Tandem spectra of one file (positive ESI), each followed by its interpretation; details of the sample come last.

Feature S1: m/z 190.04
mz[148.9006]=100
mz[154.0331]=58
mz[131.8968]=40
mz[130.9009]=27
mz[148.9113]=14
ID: Likely inorganic or metal-containing ion. A better scan would help confirm this. Confidence 0.78. RT 12.1 min.

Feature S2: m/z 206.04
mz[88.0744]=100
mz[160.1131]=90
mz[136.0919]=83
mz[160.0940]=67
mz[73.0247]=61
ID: Likely inorganic or metal-containing ion. A better scan would help confirm this. Confidence 0.78. RT 12.1 min.

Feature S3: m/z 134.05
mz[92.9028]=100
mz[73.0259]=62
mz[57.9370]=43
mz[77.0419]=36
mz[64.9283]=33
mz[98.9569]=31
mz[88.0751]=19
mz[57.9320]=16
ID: Likely inorganic or metal-containing ion. A better scan would help confirm this. Confidence 0.78. RT 12.1 min.

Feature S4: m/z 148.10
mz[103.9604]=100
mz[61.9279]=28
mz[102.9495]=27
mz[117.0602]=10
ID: Likely inorganic or metal-containing ion. A better scan would help confirm this. Confidence 0.78. RT 12.1 min.

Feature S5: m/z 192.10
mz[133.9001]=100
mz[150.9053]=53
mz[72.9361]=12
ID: Likely inorganic or metal-containing ion. Confidence 0.80. RT 12.1 min.

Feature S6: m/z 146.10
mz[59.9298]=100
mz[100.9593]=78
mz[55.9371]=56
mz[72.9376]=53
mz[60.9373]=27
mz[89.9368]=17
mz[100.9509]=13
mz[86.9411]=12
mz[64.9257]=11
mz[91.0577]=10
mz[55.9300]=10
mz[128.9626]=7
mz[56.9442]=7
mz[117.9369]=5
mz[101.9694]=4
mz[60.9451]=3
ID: Likely inorganic or metal-containing ion. Confidence 0.80. RT 12.1 min.

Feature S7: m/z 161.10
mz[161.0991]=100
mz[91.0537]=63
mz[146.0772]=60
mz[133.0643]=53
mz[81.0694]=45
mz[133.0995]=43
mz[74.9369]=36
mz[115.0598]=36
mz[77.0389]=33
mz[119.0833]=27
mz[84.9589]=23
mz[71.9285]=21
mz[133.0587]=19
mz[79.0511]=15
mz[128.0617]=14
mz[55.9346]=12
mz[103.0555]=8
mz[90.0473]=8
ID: Likely inorganic or metal-containing ion. A better scan would help confirm this. Confidence 0.78. RT 12.1 min.

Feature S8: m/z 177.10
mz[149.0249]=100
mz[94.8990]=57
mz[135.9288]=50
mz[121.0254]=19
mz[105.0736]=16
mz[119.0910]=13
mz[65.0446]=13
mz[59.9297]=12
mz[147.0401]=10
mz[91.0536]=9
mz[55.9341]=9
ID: Likely inorganic or metal-containing ion. A better scan would help confirm this. Confidence 0.78. RT 12.1 min.

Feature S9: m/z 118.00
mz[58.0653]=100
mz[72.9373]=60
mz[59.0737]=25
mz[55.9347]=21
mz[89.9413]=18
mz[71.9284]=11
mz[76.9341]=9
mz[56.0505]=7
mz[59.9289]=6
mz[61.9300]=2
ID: Likely inorganic or metal-containing ion. Confidence 0.80. RT 12.1 min.

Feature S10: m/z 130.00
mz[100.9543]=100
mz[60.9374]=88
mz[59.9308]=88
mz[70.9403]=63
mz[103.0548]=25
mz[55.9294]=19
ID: Likely inorganic or metal-containing ion. Confidence 0.80. RT 12.1 min.

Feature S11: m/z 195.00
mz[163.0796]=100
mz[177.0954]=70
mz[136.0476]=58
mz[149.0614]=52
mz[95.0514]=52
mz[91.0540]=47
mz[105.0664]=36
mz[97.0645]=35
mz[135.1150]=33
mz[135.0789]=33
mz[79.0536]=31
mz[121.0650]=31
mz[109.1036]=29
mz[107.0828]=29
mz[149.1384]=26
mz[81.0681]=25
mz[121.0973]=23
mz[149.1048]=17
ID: No annotation. RT 12.1 min.

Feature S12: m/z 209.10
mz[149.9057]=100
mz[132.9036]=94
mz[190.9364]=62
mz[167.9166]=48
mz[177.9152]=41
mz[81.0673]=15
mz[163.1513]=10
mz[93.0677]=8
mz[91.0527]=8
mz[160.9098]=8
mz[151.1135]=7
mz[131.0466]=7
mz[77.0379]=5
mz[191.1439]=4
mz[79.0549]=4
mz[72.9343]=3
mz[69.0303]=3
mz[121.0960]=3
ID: Likely inorganic or metal-containing ion. Confidence 0.80. RT 12.1 min.

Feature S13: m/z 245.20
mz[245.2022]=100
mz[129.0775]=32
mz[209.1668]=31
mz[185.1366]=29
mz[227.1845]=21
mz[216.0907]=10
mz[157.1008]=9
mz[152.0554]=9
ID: Likely inorganic or metal-containing ion. A better scan would help confirm this. Confidence 0.78. RT 12.1 min.

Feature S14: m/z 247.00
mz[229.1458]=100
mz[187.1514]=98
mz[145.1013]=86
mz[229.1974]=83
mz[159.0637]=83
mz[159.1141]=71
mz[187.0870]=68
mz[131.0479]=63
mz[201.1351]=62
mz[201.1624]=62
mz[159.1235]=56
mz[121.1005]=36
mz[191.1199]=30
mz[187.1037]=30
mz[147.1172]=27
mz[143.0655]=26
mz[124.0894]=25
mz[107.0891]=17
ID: No annotation. RT 12.1 min.

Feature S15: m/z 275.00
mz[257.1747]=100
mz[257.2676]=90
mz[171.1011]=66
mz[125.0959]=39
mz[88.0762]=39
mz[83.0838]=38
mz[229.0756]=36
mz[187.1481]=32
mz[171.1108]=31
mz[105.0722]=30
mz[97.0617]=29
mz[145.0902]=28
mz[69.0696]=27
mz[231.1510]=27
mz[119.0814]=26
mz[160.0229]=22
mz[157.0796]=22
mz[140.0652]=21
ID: Low-mass fragments fit 69.0696 C5H9+. RT 12.1 min.

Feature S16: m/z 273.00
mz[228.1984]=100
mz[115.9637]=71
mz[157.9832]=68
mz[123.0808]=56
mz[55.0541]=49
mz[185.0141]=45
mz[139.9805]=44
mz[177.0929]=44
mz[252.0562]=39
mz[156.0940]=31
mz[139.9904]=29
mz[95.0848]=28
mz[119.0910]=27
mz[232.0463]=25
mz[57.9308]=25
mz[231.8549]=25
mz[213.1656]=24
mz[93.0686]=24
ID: Low-mass fragments fit 55.0541 C4H7+. RT 12.1 min.

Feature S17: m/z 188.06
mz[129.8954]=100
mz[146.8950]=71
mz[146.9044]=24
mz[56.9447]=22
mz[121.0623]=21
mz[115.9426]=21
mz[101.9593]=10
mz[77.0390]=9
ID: Likely inorganic or metal-containing ion. Confidence 0.80. RT 12.1 min.

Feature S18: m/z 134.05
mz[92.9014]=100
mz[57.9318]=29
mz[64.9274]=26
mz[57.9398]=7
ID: Likely inorganic or metal-containing ion. A better scan would help confirm this. Confidence 0.78. RT 12.1 min.

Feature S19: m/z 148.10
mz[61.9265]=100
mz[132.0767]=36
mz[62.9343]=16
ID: Likely inorganic or metal-containing ion. A better scan would help confirm this. Confidence 0.78. RT 12.1 min.

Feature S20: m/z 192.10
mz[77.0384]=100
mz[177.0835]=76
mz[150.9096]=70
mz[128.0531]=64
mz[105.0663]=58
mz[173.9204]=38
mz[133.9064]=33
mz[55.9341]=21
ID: Likely inorganic or metal-containing ion. A better scan would help confirm this. Confidence 0.78. RT 12.1 min.

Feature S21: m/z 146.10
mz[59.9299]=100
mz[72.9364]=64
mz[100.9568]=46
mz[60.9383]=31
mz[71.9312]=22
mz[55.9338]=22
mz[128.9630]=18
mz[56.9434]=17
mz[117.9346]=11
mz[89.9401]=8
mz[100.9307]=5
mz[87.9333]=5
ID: Likely inorganic or metal-containing ion. Confidence 0.80. RT 12.1 min.

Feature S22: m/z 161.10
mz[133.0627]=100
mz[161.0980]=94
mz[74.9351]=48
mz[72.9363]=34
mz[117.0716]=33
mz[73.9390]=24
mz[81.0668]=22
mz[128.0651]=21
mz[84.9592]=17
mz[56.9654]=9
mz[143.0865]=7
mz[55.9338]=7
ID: Likely inorganic or metal-containing ion. A better scan would help confirm this. Confidence 0.78. RT 12.2 min.

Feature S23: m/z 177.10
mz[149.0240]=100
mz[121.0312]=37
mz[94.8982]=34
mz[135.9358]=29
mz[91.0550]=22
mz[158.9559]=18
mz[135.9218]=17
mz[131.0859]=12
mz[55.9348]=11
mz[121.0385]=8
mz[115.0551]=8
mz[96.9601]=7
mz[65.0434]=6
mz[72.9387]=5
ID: Likely inorganic or metal-containing ion. A better scan would help confirm this. Confidence 0.78. RT 12.2 min.

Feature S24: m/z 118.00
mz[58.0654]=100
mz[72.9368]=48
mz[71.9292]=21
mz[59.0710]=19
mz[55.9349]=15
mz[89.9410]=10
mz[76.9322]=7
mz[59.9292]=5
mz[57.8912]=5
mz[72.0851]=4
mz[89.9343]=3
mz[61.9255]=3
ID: Likely inorganic or metal-containing ion. Confidence 0.80. RT 12.2 min.

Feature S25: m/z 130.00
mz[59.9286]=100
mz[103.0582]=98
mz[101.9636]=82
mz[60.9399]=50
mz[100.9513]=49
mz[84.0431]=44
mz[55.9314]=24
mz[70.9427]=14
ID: Likely inorganic or metal-containing ion. Confidence 0.80. RT 12.2 min.

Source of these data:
Organism or sample type: Mus musculus
MS platform: ABI Sciex 5600 TripleTOF
Preparation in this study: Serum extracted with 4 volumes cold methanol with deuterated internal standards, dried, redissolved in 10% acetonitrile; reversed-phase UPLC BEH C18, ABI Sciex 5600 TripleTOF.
Sample: treatment: none (chow diet); material: serum; genotype: Ahr knockout (Ahr-/-); chromatography: Reversed phase; ACQUITY UPLC BEH C18 (100 x 2.1mm,1.7um)
Title: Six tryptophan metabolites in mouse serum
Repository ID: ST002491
